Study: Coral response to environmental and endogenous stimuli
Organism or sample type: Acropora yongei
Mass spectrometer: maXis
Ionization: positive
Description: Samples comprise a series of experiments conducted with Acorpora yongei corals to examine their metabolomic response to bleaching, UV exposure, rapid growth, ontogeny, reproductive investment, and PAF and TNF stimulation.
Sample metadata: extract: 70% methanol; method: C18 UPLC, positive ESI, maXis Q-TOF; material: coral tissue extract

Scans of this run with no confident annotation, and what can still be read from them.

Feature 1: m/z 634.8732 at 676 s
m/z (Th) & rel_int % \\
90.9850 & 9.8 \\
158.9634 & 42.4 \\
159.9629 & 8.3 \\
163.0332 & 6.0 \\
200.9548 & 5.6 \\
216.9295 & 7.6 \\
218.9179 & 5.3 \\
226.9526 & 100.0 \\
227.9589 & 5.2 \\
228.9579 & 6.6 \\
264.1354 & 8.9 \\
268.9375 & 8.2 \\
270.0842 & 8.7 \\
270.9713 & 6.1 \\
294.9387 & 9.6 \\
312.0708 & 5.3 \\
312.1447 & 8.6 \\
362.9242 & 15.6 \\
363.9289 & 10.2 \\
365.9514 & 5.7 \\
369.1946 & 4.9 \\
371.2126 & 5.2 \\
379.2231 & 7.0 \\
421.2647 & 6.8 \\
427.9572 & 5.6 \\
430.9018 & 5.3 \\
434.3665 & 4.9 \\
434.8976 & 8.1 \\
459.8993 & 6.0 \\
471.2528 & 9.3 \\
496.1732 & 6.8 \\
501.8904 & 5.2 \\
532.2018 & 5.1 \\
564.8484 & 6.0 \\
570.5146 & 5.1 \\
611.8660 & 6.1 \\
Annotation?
Likely inorganic or metal-containing ion. This scan alone may not settle the call. Estimated probability 0.76.

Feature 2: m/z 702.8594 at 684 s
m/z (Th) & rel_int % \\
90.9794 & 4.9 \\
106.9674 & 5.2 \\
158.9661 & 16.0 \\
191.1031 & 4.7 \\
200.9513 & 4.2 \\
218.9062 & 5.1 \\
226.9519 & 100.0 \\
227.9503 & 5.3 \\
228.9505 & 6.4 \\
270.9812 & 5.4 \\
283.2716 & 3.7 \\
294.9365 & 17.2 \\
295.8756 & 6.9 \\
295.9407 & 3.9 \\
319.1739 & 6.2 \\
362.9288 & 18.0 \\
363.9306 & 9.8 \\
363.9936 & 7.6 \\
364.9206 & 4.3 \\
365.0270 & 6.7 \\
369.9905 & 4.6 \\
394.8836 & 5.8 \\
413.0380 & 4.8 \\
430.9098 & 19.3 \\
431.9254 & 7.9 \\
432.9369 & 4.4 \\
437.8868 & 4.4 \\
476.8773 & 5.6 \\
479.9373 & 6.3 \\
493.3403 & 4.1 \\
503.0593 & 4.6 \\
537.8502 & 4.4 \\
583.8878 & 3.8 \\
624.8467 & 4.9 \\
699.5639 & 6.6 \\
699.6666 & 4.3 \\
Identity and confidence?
Reads as salt cluster ion (C7H14O21P2Na9+). This scan alone may not settle the call. Estimated probability 0.80.

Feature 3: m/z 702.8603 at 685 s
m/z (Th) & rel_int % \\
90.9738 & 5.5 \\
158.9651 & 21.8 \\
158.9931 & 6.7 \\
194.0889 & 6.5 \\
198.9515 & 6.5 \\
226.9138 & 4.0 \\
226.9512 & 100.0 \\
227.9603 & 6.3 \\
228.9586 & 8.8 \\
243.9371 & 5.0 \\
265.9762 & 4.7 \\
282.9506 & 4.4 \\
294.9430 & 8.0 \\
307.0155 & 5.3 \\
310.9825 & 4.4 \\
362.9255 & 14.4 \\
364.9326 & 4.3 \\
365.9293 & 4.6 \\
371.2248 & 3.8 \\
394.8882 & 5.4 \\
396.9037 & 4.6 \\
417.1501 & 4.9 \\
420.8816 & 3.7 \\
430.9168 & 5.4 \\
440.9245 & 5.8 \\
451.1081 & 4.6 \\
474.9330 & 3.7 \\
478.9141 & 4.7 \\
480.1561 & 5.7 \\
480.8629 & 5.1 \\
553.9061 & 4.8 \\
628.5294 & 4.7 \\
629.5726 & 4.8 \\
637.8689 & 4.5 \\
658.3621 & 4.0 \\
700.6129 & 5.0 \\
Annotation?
Reads as salt cluster ion (C7H14O21P2Na9+). This scan alone may not settle the call. Estimated probability 0.80.

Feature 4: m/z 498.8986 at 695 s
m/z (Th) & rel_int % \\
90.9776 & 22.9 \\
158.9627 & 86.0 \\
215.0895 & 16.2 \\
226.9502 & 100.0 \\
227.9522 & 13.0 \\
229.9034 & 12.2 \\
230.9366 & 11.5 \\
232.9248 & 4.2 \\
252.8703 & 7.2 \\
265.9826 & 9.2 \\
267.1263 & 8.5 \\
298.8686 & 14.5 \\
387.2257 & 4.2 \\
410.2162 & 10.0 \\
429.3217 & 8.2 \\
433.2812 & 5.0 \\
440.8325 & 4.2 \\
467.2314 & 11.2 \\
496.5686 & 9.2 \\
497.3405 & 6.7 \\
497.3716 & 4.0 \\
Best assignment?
Likely inorganic or metal-containing ion. Estimated probability 0.80.

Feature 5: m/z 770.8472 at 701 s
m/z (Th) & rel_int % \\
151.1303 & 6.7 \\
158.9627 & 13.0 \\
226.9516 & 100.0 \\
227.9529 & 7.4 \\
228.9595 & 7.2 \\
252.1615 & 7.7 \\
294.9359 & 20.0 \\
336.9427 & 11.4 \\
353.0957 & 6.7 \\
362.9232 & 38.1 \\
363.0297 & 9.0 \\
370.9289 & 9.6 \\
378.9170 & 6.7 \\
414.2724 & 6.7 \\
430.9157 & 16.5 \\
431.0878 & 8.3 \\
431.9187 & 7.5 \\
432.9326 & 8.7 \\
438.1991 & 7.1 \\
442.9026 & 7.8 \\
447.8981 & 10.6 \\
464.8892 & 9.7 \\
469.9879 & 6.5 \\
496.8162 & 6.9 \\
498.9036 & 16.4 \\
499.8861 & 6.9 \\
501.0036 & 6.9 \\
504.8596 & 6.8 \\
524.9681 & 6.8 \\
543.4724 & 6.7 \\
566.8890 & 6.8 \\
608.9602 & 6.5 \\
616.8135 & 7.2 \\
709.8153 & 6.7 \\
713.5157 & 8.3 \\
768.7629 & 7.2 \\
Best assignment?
Reads as salt cluster ion (C11H7O18F6Na10+). This scan alone may not settle the call. Estimated probability 0.86.

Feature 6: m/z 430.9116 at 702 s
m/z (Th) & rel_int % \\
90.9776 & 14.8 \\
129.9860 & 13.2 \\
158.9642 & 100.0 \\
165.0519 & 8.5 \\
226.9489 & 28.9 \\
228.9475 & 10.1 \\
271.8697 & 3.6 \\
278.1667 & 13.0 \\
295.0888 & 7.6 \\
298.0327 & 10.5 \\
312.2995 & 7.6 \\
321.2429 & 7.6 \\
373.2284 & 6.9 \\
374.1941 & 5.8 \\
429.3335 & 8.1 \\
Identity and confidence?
Likely inorganic or metal-containing ion. This scan alone may not settle the call. Estimated probability 0.56.

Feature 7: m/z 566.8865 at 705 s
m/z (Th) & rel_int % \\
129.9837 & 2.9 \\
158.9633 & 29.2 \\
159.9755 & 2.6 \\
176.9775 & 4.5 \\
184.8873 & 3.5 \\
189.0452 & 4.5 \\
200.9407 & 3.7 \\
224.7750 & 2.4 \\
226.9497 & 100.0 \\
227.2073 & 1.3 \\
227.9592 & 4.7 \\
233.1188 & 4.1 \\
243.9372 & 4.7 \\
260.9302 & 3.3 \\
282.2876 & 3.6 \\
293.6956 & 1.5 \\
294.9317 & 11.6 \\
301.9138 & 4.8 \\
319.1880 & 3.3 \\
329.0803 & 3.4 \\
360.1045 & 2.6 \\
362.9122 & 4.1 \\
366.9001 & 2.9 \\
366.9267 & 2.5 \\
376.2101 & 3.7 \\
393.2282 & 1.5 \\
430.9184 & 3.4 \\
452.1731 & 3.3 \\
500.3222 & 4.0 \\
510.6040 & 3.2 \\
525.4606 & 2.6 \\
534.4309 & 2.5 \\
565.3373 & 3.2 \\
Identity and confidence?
Likely inorganic or metal-containing ion. This scan alone may not settle the call. Estimated probability 0.78.

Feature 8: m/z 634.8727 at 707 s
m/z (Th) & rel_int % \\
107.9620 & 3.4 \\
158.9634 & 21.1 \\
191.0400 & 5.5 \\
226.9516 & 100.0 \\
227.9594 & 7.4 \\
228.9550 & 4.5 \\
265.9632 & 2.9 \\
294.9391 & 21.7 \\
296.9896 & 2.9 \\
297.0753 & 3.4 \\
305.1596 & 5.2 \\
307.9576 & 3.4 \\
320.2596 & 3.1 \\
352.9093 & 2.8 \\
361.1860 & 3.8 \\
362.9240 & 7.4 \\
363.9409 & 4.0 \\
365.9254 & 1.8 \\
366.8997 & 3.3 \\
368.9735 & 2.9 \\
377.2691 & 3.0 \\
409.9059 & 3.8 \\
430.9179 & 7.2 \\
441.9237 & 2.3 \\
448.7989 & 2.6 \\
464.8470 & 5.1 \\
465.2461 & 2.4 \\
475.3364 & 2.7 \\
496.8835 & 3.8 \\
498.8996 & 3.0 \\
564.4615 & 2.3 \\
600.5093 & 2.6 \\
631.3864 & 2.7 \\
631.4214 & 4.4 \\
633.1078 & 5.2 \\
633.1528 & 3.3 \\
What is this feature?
Likely inorganic or metal-containing ion. Estimated probability 0.80.

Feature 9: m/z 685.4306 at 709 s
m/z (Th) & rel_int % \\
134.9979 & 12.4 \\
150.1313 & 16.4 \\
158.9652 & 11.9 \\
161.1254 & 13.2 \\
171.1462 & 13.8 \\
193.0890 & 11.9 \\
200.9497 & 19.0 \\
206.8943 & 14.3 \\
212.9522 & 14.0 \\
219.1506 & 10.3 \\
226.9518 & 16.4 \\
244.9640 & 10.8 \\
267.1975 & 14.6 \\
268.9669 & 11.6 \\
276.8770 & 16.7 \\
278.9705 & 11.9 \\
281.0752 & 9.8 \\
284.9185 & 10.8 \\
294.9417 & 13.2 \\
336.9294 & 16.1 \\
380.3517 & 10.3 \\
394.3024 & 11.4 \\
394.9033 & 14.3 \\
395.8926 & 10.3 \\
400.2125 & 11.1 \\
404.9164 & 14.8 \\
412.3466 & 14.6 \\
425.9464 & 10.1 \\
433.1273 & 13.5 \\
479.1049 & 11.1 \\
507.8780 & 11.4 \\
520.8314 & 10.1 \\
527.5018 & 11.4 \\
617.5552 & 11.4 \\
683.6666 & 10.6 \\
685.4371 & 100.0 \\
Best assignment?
Ion formula probably C42H63NaO4P+. This ion alone may not settle the call. Much of the strong signal is not assigned to this ion.

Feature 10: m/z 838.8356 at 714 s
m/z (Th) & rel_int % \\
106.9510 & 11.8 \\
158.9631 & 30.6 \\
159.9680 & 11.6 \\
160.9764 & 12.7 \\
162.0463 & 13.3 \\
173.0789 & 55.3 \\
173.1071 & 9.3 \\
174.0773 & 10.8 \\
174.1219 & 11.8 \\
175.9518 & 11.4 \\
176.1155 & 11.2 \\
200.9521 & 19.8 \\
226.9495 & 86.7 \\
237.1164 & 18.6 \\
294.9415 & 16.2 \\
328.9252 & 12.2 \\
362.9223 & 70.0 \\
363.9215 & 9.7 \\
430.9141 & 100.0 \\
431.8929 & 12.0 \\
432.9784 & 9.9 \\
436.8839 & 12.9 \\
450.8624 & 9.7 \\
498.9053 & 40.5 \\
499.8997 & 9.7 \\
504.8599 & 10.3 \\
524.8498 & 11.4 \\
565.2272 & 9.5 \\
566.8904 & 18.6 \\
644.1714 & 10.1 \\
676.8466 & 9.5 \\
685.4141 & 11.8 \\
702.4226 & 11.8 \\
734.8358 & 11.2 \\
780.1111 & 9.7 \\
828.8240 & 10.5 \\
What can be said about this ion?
Reads as salt cluster ion (C12H8O20F6Na11+). This scan alone may not settle the call. Estimated probability 0.85.

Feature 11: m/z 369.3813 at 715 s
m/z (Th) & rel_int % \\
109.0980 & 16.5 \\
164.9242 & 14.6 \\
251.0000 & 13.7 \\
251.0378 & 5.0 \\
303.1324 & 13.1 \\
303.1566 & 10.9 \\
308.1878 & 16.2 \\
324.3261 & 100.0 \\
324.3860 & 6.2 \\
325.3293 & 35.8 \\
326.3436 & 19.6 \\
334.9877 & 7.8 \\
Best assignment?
Ion formula probably C23H49N2O+.

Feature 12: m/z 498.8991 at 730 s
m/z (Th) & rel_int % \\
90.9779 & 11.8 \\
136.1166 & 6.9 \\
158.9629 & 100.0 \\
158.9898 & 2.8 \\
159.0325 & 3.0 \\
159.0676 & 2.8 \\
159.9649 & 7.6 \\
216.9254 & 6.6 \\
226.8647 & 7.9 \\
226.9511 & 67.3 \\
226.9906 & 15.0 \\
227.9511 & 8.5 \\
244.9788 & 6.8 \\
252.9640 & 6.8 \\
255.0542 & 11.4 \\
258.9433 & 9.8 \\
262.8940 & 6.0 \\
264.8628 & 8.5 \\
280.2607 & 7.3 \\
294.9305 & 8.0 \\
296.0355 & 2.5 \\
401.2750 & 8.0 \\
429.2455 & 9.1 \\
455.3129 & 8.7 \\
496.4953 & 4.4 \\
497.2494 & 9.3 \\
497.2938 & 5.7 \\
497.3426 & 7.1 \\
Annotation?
Likely inorganic or metal-containing ion. This scan alone may not settle the call. Estimated probability 0.59.

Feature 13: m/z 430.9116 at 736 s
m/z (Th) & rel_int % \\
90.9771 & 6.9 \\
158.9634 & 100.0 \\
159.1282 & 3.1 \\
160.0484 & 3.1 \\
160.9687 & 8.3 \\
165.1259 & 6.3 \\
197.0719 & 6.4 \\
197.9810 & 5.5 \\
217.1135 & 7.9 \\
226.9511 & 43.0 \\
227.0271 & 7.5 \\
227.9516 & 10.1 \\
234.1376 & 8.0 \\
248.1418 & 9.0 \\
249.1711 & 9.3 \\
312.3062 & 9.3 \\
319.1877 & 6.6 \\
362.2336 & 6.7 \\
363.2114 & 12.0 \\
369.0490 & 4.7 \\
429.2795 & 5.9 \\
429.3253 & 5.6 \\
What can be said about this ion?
Likely inorganic or metal-containing ion. This scan alone may not settle the call. Estimated probability 0.67.

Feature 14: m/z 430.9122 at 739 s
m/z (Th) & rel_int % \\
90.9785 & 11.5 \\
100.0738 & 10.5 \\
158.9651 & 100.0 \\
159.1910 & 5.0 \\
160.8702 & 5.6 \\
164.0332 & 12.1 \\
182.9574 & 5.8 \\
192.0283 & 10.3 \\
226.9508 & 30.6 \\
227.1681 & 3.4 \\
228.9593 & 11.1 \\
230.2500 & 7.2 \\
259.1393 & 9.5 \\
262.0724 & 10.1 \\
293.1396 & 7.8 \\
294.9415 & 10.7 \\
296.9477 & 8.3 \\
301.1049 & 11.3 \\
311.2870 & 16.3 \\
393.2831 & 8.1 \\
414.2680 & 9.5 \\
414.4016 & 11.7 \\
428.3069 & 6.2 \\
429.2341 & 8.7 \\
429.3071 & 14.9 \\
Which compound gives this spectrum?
Likely inorganic or metal-containing ion. This scan alone may not settle the call. Estimated probability 0.71.

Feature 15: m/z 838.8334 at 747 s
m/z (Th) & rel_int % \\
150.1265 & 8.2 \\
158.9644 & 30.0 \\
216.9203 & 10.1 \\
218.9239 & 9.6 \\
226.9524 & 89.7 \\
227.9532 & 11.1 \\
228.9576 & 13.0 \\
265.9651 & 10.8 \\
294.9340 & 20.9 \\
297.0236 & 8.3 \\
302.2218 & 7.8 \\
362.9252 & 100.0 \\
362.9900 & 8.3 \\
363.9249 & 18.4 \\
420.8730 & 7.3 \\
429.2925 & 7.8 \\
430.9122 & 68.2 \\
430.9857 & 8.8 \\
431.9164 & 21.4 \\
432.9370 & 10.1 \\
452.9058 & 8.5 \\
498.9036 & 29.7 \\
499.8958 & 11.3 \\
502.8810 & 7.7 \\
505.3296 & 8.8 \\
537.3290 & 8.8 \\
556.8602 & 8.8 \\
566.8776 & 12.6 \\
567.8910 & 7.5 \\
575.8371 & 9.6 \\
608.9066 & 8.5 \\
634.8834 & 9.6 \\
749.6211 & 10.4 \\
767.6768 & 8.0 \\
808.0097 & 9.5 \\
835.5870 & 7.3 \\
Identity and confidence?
Reads as salt cluster ion (C12H12O24Na13+). This scan alone may not settle the call. Estimated probability 0.64.

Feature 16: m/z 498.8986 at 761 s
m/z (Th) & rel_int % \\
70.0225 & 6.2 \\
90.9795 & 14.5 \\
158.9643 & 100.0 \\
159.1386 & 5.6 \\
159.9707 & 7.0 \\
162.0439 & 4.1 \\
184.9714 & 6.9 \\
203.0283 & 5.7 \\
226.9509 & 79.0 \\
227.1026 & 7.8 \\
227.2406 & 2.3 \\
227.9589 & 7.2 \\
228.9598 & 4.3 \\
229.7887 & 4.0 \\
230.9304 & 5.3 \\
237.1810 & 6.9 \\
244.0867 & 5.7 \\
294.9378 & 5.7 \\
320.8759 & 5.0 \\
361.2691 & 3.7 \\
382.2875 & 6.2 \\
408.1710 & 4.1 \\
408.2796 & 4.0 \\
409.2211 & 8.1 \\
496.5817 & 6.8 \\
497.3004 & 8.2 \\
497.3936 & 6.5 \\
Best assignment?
Likely inorganic or metal-containing ion. Estimated probability 0.80.
